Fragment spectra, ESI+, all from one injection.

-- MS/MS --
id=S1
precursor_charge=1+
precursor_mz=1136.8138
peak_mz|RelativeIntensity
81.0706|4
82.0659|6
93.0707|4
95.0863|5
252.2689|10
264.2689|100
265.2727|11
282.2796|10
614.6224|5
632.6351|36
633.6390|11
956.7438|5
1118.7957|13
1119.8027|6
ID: C60H114NO18+; most likely C60H113NO18 as [M+H]+. No structure assigned. Class: Sphingolipids. A better scan would help confirm this. Estimated probability 0.92. RT 847 s.
Chance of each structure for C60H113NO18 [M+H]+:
CCCCCCCCCCCCCC=CC(O)C(COC1OC(CO)C(OC2OC(CO)C(OC3OC(CO)C(O)C(O)C3O)C(O)C2O)C(O)C1O)NC(=O)CCCCCCCCCCCCCCCCCCCCCCC 0.20
CCCCCCCCCCCCCC=CC(O)C(COC1OC(CO)C(O)C(OC2OC(CO)C(O)C(O)C2O)C1OC1OC(CO)C(O)C(O)C1O)NC(=O)CCCCCCCCCCCCCCCCCCCCCCC 0.10
CCCCCCCCCCCCCC=CC(O)C(COC1OC(COC2OC(CO)C(OC3OC(CO)C(O)C(O)C3O)C(O)C2O)C(O)C(O)C1O)NC(=O)CCCCCCCCCCCCCCCCCCCCCCC 0.08
iGb3Cer d18:1/24:0, CCCCCCCCCCCCCC=CC(O)C(COC1OC(CO)C(OC2OC(CO)C(O)C(OC3OC(CO)C(O)C(O)C3O)C2O)C(O)C1O)NC(=O)CCCCCCCCCCCCCCCCCCCCCCC 0.08
not listed 0.54
Annotated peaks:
m/z 81.0706 C6H9+
m/z 82.0659 C5H8N+
m/z 95.0863 C7H11+
m/z 252.2689 C17H34N+
m/z 264.2689 C18H34N+
m/z 282.2796 C18H36NO+
m/z 632.6351 C42H82NO2+
m/z 956.7438 C54H102NO12+
m/z 1118.7957 C60H112NO17+

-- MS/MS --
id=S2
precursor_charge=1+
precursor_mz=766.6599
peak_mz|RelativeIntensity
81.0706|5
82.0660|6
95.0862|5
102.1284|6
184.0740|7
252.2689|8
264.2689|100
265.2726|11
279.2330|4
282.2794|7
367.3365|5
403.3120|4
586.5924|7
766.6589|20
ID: Tentatively the lipid HexCer 40:1;O2 (C46H89NO8, [M+H-H2O]+). Estimated probability 0.54. RT 844 s.
Annotated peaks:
m/z 81.0706 C6H9+
m/z 82.0660 C5H8N+
m/z 95.0862 C7H11+
m/z 102.1284 C6H16N+
m/z 252.2689 C17H34N+
m/z 264.2689 C18H34N+
m/z 282.2794 C18H36NO+
m/z 367.3365 C27H43+
m/z 586.5924 C40H76NO+
m/z 766.6589 C46H88NO7+ precursor

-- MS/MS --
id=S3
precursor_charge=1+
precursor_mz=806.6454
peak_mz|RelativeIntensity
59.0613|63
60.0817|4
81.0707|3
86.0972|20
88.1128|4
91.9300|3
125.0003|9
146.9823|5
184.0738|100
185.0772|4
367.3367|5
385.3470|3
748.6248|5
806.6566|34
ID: Fragments with one fitting formula: 86.0972 C5H12N+, 59.0613 C2H7N2+. RT 845 s.

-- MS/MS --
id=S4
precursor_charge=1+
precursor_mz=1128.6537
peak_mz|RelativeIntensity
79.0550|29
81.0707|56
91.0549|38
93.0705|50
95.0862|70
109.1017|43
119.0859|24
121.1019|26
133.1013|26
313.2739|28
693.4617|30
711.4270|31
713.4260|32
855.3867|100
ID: Fragments with one fitting formula: 121.1019 C9H13+, 119.0859 C9H11+, 109.1017 C8H13+, 95.0862 C7H11+, 93.0705 C7H9+, 91.0549 C7H7+, 81.0707 C6H9+, 79.0550 C6H7+. Commonly read as 91.0549 (benzyl or tropylium), though other structures fit. RT 844 s.

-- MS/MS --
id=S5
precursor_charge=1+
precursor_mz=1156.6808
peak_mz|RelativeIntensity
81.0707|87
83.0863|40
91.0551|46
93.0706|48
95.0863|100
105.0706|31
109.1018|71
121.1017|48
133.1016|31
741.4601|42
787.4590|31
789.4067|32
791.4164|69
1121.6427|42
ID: Fragments with one fitting formula: 133.1016 C10H13+, 121.1017 C9H13+, 109.1018 C8H13+, 105.0706 C8H9+, 95.0863 C7H11+, 93.0706 C7H9+, 91.0551 C7H7+, 83.0863 C6H11+, 81.0707 C6H9+. Commonly read as 91.0551 (benzyl or tropylium), though other structures fit. RT 846 s.

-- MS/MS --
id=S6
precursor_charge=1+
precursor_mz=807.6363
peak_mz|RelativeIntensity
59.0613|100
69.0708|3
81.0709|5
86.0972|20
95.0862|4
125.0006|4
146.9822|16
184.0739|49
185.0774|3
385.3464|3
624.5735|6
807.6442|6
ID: C45H89N2NaO6P+; most likely C45H89N2O6P as [M+Na]+. No structure assigned. Estimated probability 0.72. RT 837 s.
Annotated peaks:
m/z 59.0613 C2H7N2+
m/z 81.0709 C6H9+
m/z 86.0972 C5H12N+
m/z 807.6442 C45H89N2NaO6P+ precursor

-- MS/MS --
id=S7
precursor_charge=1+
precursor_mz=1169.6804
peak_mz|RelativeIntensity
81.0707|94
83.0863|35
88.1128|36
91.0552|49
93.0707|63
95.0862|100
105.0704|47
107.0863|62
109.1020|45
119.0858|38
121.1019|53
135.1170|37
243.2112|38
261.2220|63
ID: Fragments with one fitting formula: 121.1019 C9H13+, 119.0858 C9H11+, 109.1020 C8H13+, 107.0863 C8H11+, 105.0704 C8H9+, 95.0862 C7H11+, 93.0707 C7H9+, 91.0552 C7H7+, 88.1128 C5H14N+, 83.0863 C6H11+, 81.0707 C6H9+. Commonly read as 91.0552 (benzyl or tropylium), though other structures fit. RT 842 s.

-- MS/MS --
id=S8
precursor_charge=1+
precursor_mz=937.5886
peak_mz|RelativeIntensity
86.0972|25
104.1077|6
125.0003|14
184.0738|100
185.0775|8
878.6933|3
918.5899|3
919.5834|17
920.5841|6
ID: Ion formula probably C50H86N2O12P+. Class: Glycerophospholipids. Estimated probability 0.61. RT 846 s.
Annotated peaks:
m/z 86.0972 C5H12N+
m/z 104.1077 C5H14NO+
m/z 125.0003 C2H6O4P+
m/z 919.5834 C50H84N2O11P+

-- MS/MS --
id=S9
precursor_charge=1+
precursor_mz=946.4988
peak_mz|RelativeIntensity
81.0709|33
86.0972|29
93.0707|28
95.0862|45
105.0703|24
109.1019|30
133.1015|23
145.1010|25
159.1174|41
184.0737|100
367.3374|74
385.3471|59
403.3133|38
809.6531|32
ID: Fragments with one fitting formula: 159.1174 C12H15+, 109.1019 C8H13+, 105.0703 C8H9+, 95.0862 C7H11+, 93.0707 C7H9+, 86.0972 C5H12N+, 81.0709 C6H9+. RT 846 s.

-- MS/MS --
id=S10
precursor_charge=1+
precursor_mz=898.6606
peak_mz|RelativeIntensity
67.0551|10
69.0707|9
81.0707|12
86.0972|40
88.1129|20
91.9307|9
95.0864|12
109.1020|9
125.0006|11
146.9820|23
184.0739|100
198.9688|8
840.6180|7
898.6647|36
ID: Ion formula probably C52H94NNaO7P+. Another ion of the same compound would help confirm this. Estimated probability 0.57. RT 844 s.
Annotated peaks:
m/z 67.0551 C5H7+
m/z 69.0707 C5H9+
m/z 81.0707 C6H9+
m/z 86.0972 C5H12N+
m/z 88.1129 C5H14N+
m/z 95.0864 C7H11+
m/z 109.1020 C8H13+
m/z 146.9820 C2H5NaO4P+
m/z 898.6647 C52H94NNaO7P+ precursor

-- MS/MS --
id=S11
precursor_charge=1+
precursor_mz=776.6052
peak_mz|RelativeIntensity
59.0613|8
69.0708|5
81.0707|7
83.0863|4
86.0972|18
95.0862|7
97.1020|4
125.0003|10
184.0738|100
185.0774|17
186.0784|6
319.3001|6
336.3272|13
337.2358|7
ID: Fragments with one fitting formula: 95.0862 C7H11+, 86.0972 C5H12N+, 81.0707 C6H9+, 59.0613 C2H7N2+. RT 837 s.

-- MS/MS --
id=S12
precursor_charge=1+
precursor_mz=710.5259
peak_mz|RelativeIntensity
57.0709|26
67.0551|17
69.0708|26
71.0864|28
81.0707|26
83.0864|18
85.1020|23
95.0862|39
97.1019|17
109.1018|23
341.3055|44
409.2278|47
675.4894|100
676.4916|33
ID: Precursor loses H2O + NH3 to 675.4894. Fragments with one fitting formula: 109.1018 C8H13+, 97.1019 C7H13+, 95.0862 C7H11+, 85.1020 C6H13+, 83.0864 C6H11+, 81.0707 C6H9+, 71.0864 C5H11+, 69.0708 C5H9+, 67.0551 C5H7+, 57.0709 C4H9+. RT 846 s.

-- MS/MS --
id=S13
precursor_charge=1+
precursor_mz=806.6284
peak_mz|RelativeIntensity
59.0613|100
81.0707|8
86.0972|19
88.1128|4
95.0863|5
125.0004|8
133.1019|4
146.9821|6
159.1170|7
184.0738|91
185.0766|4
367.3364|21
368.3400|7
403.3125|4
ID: Fragments with one fitting formula: 95.0863 C7H11+, 86.0972 C5H12N+, 81.0707 C6H9+, 59.0613 C2H7N2+. RT 849 s.

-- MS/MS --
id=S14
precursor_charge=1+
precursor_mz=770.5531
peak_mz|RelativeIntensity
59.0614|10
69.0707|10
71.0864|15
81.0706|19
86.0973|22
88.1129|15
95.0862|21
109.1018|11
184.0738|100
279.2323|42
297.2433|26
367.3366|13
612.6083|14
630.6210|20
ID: Fragments with one fitting formula: 109.1018 C8H13+, 95.0862 C7H11+, 88.1129 C5H14N+, 86.0973 C5H12N+, 81.0706 C6H9+, 71.0864 C5H11+, 69.0707 C5H9+, 59.0614 C2H7N2+. RT 846 s.

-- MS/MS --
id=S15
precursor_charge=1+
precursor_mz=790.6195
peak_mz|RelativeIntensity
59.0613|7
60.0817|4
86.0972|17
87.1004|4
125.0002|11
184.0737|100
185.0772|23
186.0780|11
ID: Fragments with one fitting formula: 86.0972 C5H12N+, 59.0613 C2H7N2+. RT 848 s.

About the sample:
Organism or sample type: Homo sapiens
Instrument: Q-Exactive
Preparation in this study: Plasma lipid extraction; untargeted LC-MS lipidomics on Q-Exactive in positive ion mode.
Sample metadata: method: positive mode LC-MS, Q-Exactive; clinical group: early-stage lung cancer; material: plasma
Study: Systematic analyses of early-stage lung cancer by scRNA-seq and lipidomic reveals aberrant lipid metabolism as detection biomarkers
